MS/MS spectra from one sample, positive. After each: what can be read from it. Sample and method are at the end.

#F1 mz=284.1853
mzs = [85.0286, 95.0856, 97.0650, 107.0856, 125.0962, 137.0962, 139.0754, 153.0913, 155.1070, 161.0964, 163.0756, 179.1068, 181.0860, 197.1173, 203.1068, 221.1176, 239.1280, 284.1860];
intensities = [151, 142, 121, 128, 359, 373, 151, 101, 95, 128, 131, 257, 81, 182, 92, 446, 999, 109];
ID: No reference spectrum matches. Tentative formulas, best first: C15H26NO4+ (score 0.64, explains 91%). If C15H26NO4+: fragment formulas: 239.1280 C13H19O4+, 221.1176 C13H17O3+, 203.1068 C13H15O2+, 197.1173 C11H17O3+, 181.0860 C10H13O3+, 179.1068 C11H15O2+, 155.1070 C9H15O2+, 153.0913 C9H13O2+, 139.0754 C8H11O2+, 137.0962 C9H13O+, 125.0962 C8H13O+, 107.0856 C8H11+, 97.0650 C6H9O+, 95.0856 C7H11+, 85.0286 C4H5O2+. Neutral losses: C2H7N to 239.1280. tR 366 s.

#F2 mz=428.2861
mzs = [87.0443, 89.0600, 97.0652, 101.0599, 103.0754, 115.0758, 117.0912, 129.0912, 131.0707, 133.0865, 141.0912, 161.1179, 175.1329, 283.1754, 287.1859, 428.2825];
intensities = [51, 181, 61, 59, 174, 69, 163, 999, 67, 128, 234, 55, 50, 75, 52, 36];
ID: Likely formula C19H38O9 ([M+NH4]+, ion C19H42NO9+). A better scan would help confirm this. tR 373 s.
Peak assignments: 428.2825 C19H42NO9+ (precursor); 283.1754 C12H27O7+; 175.1329 C9H19O3+; 161.1179 C8H17O3+; 141.0912 C8H13O2+; 133.0865 C6H13O3+; 131.0707 C6H11O3+; 129.0912 C7H13O2+; 117.0912 C6H13O2+; 115.0758 C6H11O2+; 103.0754 C5H11O2+; 101.0599 C5H9O2+; 97.0652 C6H9O+; 89.0600 C4H9O2+; 87.0443 C4H7O2+

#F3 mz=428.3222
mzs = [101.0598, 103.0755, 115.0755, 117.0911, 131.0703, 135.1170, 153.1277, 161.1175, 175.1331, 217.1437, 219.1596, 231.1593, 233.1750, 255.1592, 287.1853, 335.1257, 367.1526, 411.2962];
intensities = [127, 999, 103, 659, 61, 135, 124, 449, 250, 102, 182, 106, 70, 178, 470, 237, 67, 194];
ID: Likely formula C20H42O8 ([M+NH4]+, ion C20H46NO8+). Class: Glycerolipids. A better scan would help confirm this. tR 384 s.
Peak assignments: 411.2962 C20H43O8+; 233.1750 C12H25O4+; 231.1593 C12H23O4+; 219.1596 C11H23O4+; 217.1437 C11H21O4+; 175.1331 C9H19O3+; 161.1175 C8H17O3+; 153.1277 C10H17O+; 135.1170 C10H15+; 131.0703 C6H11O3+; 117.0911 C6H13O2+; 115.0755 C6H11O2+; 103.0755 C5H11O2+; 101.0598 C5H9O2+

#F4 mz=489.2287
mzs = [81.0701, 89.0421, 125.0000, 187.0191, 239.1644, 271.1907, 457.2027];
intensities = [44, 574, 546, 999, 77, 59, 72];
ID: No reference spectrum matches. Tentative formulas, best first: C25H38NaO6S+ (score 0.22, explains 97%). tR 386 s.

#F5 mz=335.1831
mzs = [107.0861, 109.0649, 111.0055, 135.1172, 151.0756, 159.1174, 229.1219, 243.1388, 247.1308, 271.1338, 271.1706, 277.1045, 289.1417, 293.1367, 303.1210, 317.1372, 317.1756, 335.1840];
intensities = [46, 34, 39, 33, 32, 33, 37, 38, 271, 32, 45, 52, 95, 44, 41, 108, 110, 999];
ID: Likely formula C17H28O5 ([M+Na]+, ion C17H28NaO5+). tR 389 s.
Peak assignments: 335.1840 C17H28NaO5+ (precursor); 293.1367 C14H22NaO5+; 289.1417 C15H22NaO4+; 277.1045 C13H18NaO5+; 247.1308 C13H20NaO3+; 243.1388 C16H19O2+; 229.1219 C15H17O2+; 159.1174 C12H15+; 151.0756 C9H11O2+; 135.1172 C10H15+; 111.0055 C3H4NaO3+; 109.0649 C7H9O+; 107.0861 C8H11+
Chance of each structure for C17H28O5 [M+Na]+: Arteether, CCOC1OC2OC3(C)CCC4C(C)CCC(C1C)C24OO3 (0.15); CCC1OC2OC3(C)CCC4C(C)CCC(C1(C)O)C24OO3 (0.06); CC1CCC2C(C)C(CCO)OC3OC4(C)CCC1C32OO4 (0.04); other (0.75)

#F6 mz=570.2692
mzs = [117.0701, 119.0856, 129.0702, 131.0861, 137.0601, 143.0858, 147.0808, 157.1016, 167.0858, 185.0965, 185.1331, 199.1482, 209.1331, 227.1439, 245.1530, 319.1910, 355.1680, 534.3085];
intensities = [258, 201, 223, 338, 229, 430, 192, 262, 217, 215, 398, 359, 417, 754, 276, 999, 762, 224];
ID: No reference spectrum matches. Formula: undetermined. Small ions: 157.1016 C12H13+, 143.0858 C11H11+, 137.0601 C8H9O2+, 131.0861 C10H11+, 129.0702 C10H9+, 119.0856 C9H11+, 117.0701 C9H9+. tR 403 s.

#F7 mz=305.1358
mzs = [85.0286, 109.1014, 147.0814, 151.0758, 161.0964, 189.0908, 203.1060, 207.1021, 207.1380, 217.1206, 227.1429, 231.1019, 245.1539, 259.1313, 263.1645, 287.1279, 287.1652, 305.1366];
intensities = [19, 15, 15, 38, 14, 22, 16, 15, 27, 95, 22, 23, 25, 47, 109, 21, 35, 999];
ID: Likely formula C15H22O5 ([M+Na]+, ion C15H22NaO5+). A better scan would help confirm this. tR 410 s.
Peak assignments: 305.1366 C15H22NaO5+ (precursor); 259.1313 C14H20NaO3+; 231.1019 C14H15O3+; 217.1206 C12H18NaO2+; 207.1380 C13H19O2+; 207.1021 C12H15O3+; 203.1060 C13H15O2+; 189.0908 C12H13O2+; 161.0964 C11H13O+; 151.0758 C9H11O2+; 147.0814 C10H11O+; 109.1014 C8H13+; 85.0286 C4H5O2+
Chance of each structure for C15H22O5 [M+Na]+: artemisinin, CC1CCC2C(C)C(=O)OC3OC4(C)CCC1C32OO4 (0.16); CC(=O)C1CCC(C)C2CCC3(C)OC(OC=O)C12O3 (0.07); CC1CCC2(O)C(C)(O)C(=O)OC23CC(C)(C)C2OC123 (0.03); other (0.74)

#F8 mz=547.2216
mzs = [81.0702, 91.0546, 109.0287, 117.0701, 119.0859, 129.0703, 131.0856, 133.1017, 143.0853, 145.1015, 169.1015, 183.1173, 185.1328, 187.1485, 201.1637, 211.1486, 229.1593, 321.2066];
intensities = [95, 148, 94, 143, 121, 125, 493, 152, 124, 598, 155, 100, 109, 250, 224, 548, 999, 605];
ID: A weak lead: SQMG 16:5, C25H38O11S, [M+H]+. tR 410 s.
Peak assignments: 321.2066 C19H29O4+; 229.1593 C16H21O+; 211.1486 C16H19+; 201.1637 C15H21+; 187.1485 C14H19+; 185.1328 C14H17+; 183.1173 C14H15+; 169.1015 C13H13+; 145.1015 C11H13+; 143.0853 C11H11+; 133.1017 C10H13+; 131.0856 C10H11+; 129.0703 C10H9+; 119.0859 C9H11+; 117.0701 C9H9+; 109.0287 C6H5O2+; 91.0546 C7H7+; 81.0702 C6H9+

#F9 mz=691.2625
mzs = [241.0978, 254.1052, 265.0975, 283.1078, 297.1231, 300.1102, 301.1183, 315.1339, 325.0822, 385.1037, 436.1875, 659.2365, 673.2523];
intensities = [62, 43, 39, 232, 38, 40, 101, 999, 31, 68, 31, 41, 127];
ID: Ion formula probably C35H39N4O11+. tR 415 s.
Peak assignments: 673.2523 C35H37N4O10+; 659.2365 C34H35N4O10+; 385.1037 C19H17N2O7+; 315.1339 C17H19N2O4+; 301.1183 C16H17N2O4+; 283.1078 C16H15N2O3+; 241.0978 C14H13N2O2+

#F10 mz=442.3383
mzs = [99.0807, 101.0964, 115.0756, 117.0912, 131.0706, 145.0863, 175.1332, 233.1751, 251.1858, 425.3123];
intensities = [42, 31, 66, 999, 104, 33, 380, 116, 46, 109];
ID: [M+NH4]+ of C21H44O8, probably PPG (7), CC(O)COC(C)COC(C)COC(C)COC(C)COC(C)COC(C)CO. Class: Organooxygen compounds. tR 418 s.
Peak assignments: 425.3123 C21H45O8+; 251.1858 C12H27O5+; 233.1751 C12H25O4+; 175.1332 C9H19O3+; 131.0706 C6H11O3+; 117.0912 C6H13O2+; 115.0756 C6H11O2+; 99.0807 C6H11O+
Chance of each structure for C21H44O8 [M+NH4]+: PPG (7), CC(O)COC(C)COC(C)COC(C)COC(C)COC(C)COC(C)CO (0.76); CC(O)COCC(C)OCC(C)OCC(C)OCC(C)OCC(C)OCC(C)O (0.04); other (0.20)

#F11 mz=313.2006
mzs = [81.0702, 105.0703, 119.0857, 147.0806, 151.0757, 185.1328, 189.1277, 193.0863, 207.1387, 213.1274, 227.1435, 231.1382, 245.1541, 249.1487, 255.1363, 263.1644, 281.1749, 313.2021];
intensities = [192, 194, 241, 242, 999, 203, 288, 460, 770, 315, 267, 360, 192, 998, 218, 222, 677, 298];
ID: Likely formula C17H28O5 ([M+H]+, ion C17H29O5+). tR 426 s.
Peak assignments: 313.2021 C17H29O5+ (precursor); 281.1749 C16H25O4+; 263.1644 C16H23O3+; 249.1487 C15H21O3+; 245.1541 C16H21O2+; 231.1382 C15H19O2+; 227.1435 C16H19O+; 213.1274 C15H17O+; 207.1387 C13H19O2+; 185.1328 C14H17+; 151.0757 C9H11O2+; 147.0806 C10H11O+; 119.0857 C9H11+; 105.0703 C8H9+; 81.0702 C6H9+
Chance of each structure for C17H28O5 [M+H]+: Arteether, CCOC1OC2OC3(C)CCC4C(C)CCC(C1C)C24OO3 (0.11); methyl 9-(2-methoxy-3,4-dimethyl-5-oxofuran-2-yl)nonanoate, COC(=O)CCCCCCCCC1(OC)OC(=O)C(C)=C1C (0.10); other (0.79)

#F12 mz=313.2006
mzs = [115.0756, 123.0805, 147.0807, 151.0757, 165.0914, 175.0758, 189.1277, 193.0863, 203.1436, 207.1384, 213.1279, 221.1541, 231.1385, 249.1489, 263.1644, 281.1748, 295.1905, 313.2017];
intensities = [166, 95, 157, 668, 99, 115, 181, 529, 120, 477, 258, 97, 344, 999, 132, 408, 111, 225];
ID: Likely formula C17H28O5 ([M+H]+, ion C17H29O5+). tR 434 s.
Peak assignments: 313.2017 C17H29O5+ (precursor); 295.1905 C17H27O4+; 281.1748 C16H25O4+; 263.1644 C16H23O3+; 249.1489 C15H21O3+; 231.1385 C15H19O2+; 221.1541 C14H21O2+; 213.1279 C15H17O+; 207.1384 C13H19O2+; 203.1436 C14H19O+; 165.0914 C10H13O2+; 151.0757 C9H11O2+; 147.0807 C10H11O+; 123.0805 C8H11O+; 115.0756 C6H11O2+
Chance of each structure for C17H28O5 [M+H]+: Arteether, CCOC1OC2OC3(C)CCC4C(C)CCC(C1C)C24OO3 (0.11); methyl 9-(2-methoxy-3,4-dimethyl-5-oxofuran-2-yl)nonanoate, COC(=O)CCCCCCCCC1(OC)OC(=O)C(C)=C1C (0.10); other (0.79)

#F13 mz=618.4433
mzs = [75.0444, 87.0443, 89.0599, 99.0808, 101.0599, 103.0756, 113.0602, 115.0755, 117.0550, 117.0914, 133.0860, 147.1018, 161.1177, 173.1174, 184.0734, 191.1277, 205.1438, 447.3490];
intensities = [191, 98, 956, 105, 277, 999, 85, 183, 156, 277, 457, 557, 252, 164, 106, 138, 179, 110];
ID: Likely formula C29H60O12 ([M+NH4]+, ion C29H64NO12+). Class: Organooxygen compounds. tR 435 s.
Peak assignments: 205.1438 C10H21O4+; 191.1277 C9H19O4+; 184.0734 C9H12O4+•; 173.1174 C9H17O3+; 161.1177 C8H17O3+; 147.1018 C7H15O3+; 133.0860 C6H13O3+; 117.0914 C6H13O2+; 117.0550 C5H9O3+; 115.0755 C6H11O2+; 113.0602 C6H9O2+; 103.0756 C5H11O2+; 101.0599 C5H9O2+; 99.0808 C6H11O+; 89.0599 C4H9O2+; 87.0443 C4H7O2+; 75.0444 C3H7O2+

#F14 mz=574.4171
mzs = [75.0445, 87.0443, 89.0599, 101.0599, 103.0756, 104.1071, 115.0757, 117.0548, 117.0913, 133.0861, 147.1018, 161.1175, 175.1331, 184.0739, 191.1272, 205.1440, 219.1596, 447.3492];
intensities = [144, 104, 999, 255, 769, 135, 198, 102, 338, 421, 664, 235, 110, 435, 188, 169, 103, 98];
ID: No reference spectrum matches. Formula: undetermined. Small ions: 161.1175 C8H17O3+, 147.1018 C7H15O3+, 133.0861 C6H13O3+, 117.0913 C6H13O2+, 117.0548 C5H9O3+, 115.0757 C6H11O2+, 104.1071 C5H14NO+, 103.0756 C5H11O2+, 101.0599 C5H9O2+, 89.0599 C4H9O2+, 87.0443 C4H7O2+, 75.0445 C3H7O2+. Possible markers: 133.0861 (polyethylene glycol unit), 89.0599 (polyethylene glycol unit). tR 438 s.

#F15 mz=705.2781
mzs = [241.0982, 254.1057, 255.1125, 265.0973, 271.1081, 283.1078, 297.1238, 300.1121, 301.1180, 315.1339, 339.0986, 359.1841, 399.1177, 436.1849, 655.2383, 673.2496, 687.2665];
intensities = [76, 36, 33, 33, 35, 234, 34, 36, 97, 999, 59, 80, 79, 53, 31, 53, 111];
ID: Likely formula C36H40N4O11 ([M+H]+, ion C36H41N4O11+). tR 448 s.
Peak assignments: 687.2665 C36H39N4O10+; 673.2496 C35H37N4O10+; 399.1177 C20H19N2O7+; 339.0986 C18H15N2O5+; 315.1339 C17H19N2O4+; 301.1180 C16H17N2O4+; 283.1078 C16H15N2O3+; 241.0982 C14H13N2O2+

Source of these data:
Species: Pseudo-nitzschia delicatissima
Acquired on: Q-Exactive
Preparation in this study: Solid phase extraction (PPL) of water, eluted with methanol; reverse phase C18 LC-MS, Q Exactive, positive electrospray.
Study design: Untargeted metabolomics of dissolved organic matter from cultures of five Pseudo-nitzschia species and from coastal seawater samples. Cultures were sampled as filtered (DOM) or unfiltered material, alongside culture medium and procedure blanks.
Extract: unfiltered
Material: culture dissolved organic matter
Study: Pseudonitzschia Metabolomes
